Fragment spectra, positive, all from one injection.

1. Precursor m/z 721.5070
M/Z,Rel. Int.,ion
721.5068,100,C36H74NaO12+ precursor
479.2963,5,
291.2311,1,
262.1653,8,
177.1120,3,C8H17O4+
133.0859,10,
131.0704,1,C6H11O3+
121.0649,1,C8H9O+
117.0912,2,C6H13O2+
89.0602,16,C4H9O2+
87.0445,3,C4H7O2+
85.1017,2,C6H13+
83.0860,1,C6H11+
81.0704,1,C6H9+
Call: Ion formula probably C36H74NaO12+. Another ion of the same compound would help confirm this. Elutes at 5.7 min.

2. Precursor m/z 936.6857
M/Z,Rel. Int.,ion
177.1121,19,C8H17O4+
175.0963,4,C8H15O4+
133.0860,58,
131.0703,6,C6H11O3+
117.0912,13,C6H13O2+
90.0635,5,
89.0602,100,C4H9O2+
87.0446,21,C4H7O2+
85.1017,10,C6H13+
Call: [M+NH4]+ of C46H94O17; a weak lead is CCCCCCCCCCCCCCOCCOCCOCCOCCOCCOCCOCCOCCOCCOCCOCCOCCOCCOCCOCCOCCO or something close to it. This scan alone may not settle the call. Elutes at 5.7 min.
Chance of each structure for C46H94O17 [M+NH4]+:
- CCCCCCCCCCCCCCOCCOCCOCCOCCOCCOCCOCCOCCOCCOCCOCCOCCOCCOCCOCCOCCO 0.33
- something else 0.67

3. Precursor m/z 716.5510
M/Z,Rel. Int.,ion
504.3086,4,
503.3055,13,C22H47O12+
221.1381,5,C10H21O5+
177.1120,24,C8H17O4+
134.0892,5,
133.0859,71,
90.0634,5,
89.0602,100,C4H9O2+
87.0446,9,C4H7O2+
Call: C36H78NO12+; most likely C36H74O12 as [M+NH4]+. No structure assigned. Elutes at 5.7 min.
Chance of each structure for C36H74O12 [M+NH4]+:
- CCCCCCCCCCCCCCOCCOCCOCCOCCOCCOCCOCCOCCOCCOCCOCCO 0.46
- something else 0.54

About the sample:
Source given for the study: environmental samples
Instrument: Q Exactive
Study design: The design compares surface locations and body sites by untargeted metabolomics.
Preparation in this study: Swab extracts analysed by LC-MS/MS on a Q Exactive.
Run details: material: car surface swab; area: driver
Study: MS Human habitat Group 3
MassIVE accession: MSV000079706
